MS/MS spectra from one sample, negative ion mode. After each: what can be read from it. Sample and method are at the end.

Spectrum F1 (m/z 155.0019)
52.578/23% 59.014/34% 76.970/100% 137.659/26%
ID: Best ion formula, uncertain: C3H7O5S-. Estimated probability 0.72. Observed at 1059 s. Collision energy 77.
Peak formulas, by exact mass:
59.014 = C2H3O2- (CH4O3S lost)
76.970 = CHO2S- (C2H6O3 lost)
Possible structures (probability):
LLQ, O=S(=O)(O)CC(O)CO as [M-H]-: 6%
methyl hydroxymethanesulfinate, COS(=O)CO as [M+HCOO]-: 4%
1,2,3-trihydroxypropane-1-sulfinic acid, O=S(O)C(O)C(O)CO as [M-H]-: 4%
not listed: 86%

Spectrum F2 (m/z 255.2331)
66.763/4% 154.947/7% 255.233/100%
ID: Composition C16H31O2-; not identified further. A better scan would help confirm this. Observed at 1059 s. Collision energy 77.

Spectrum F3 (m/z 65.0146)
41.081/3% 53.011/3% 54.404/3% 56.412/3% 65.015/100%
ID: Best ion formula, uncertain: C3HN2-. A better scan would help confirm this. Observed at 1062 s. Collision energy 77.

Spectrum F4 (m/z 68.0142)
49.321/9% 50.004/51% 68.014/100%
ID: Likely formula C3H3NO ([M-H]-, ion C3H2NO-). A better scan would help confirm this. Estimated probability 0.85. Observed at 1062 s. Collision energy 77.
Peak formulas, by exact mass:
50.004 = C3N- (H2O lost)
68.014 = C3H2NO- precursor

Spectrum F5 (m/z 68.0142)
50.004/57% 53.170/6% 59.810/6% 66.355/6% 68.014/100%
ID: Likely formula C3H3NO ([M-H]-, ion C3H2NO-). A better scan would help confirm this. Estimated probability 0.85. Observed at 1059 s. Collision energy 77.
Peak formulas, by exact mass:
50.004 = C3N- (H2O lost)
68.014 = C3H2NO- precursor

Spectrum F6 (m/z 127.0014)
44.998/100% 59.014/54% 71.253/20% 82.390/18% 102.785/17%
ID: Reads as salt cluster ion (C3H4O4Na-). Estimated probability 0.97. Observed at 1058 s. Collision energy 77.

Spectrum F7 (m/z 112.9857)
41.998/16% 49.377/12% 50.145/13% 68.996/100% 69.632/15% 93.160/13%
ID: [M-H]- of C2HF3O2; a weak lead is Trifluoroacetic acid, O=C(O)C(F)(F)F or something close to it. Likely class: Carboxylic acids and derivatives. Estimated probability 0.52. Observed at 1059 s. Collision energy 77.
Peak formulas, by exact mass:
68.996 = CF3- (CO2 lost)
Possible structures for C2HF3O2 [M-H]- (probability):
Trifluoroacetic acid, O=C(O)C(F)(F)F: 49%
not listed: 51%

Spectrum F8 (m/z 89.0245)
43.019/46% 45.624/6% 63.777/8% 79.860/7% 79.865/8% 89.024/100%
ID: Composition C3H5O3-; not identified further. A better scan would help confirm this. Estimated probability 0.98. Observed at 1057 s. Collision energy 77.
Peak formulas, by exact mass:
43.019 = C2H3O- (CH2O2 lost)
89.024 = C3H5O3- precursor

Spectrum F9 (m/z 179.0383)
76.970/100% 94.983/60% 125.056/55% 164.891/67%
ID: Best ion formula, uncertain: C6H11O4S-. Some main peaks are unassigned, so the spectrum may be mixed. Observed at 1060 s. Collision energy 77.

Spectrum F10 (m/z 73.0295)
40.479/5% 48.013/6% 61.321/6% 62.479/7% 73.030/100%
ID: Composition C3H5O2-; not identified further. A better scan would help confirm this. Observed at 1063 s. Collision energy 77.

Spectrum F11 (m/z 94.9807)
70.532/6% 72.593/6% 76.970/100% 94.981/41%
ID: Likely formula CH4O3S ([M-H]-, ion CH3O3S-). A better scan would help confirm this. Estimated probability 0.74. Observed at 1060 s. Collision energy 77.
Peak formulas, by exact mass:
76.970 = CHO2S- (H2O lost)
94.981 = CH3O3S- precursor
Possible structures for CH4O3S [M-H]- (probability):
Methanesulfonic acid, CS(=O)(=O)O: 29%
C=S(=O)(O)O: 5%
not listed: 66%

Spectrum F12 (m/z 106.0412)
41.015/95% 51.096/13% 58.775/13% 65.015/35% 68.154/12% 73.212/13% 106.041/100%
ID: Likely formula C5H5N3 ([M-H]-, ion C5H4N3-). Estimated probability 0.89. Observed at 1064 s. Collision energy 77.
Peak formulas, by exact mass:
65.015 = C3HN2- (C2H3N lost)
106.041 = C5H4N3- precursor
Possible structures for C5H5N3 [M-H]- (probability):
5-ethynyl-1H-imidazol-2-amine, C#Cc1cnc(N)[nH]1: 10%
CC(CC#N)=NC#N (in silico): 4%
not listed: 86%

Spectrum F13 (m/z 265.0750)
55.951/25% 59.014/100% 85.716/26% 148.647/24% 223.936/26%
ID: Best ion formula, uncertain: C10H17O6S-. Some main peaks are unassigned, so the spectrum may be mixed. Observed at 1062 s. Collision energy 77.

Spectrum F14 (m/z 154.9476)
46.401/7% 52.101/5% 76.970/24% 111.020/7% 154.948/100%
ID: Best ion formula, uncertain: C2H3O4S2-. A better scan would help confirm this. Estimated probability 0.88. The spectrum may be mixed. Observed at 1061 s. Collision energy 77.
Peak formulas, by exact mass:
76.970 = CHO2S- (CH2O2S lost)
154.948 = C2H3O4S2- precursor

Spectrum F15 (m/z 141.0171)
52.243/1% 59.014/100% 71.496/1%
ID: Best ion formula, uncertain: C4H6NaO4-. This ion alone may not settle the call. Estimated probability 0.85. Observed at 1063 s. Collision energy 77.
Peak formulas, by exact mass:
59.014 = C2H3O2- (C2H3NaO2 lost)

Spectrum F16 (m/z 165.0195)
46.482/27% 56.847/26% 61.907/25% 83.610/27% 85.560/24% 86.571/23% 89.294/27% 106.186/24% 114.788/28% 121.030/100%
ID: Composition C8H5O4-; not identified further. A better scan would help confirm this. Some main peaks are unassigned, so the spectrum may be mixed. Observed at 1060 s. Collision energy 77.

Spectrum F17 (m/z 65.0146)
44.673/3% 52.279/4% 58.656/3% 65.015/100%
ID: Best ion formula, uncertain: C3HN2-. A better scan would help confirm this. Observed at 1058 s. Collision energy 77.

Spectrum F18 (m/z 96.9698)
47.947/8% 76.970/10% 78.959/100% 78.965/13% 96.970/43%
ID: Best ion formula, uncertain: CH2ClO3-. A better scan would help confirm this. Estimated probability 0.87. Observed at 1057 s. Collision energy 77.
Peak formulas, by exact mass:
78.959 = CClO2- (H2O lost)
96.970 = CH2ClO3- precursor

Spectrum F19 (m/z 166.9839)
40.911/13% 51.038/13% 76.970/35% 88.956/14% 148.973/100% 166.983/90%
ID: Reads as inorganic or metal-containing ion. Estimated probability 0.65. Observed at 1058 s. Collision energy 77.

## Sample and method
Sample origin: Escherichia coli
MS platform: Thermo Orbitrap Exploris 240
Run details: material: bacterial cell pellet; treatment: untreated growth control; time: 4 h; strain: clinical isolate
Title: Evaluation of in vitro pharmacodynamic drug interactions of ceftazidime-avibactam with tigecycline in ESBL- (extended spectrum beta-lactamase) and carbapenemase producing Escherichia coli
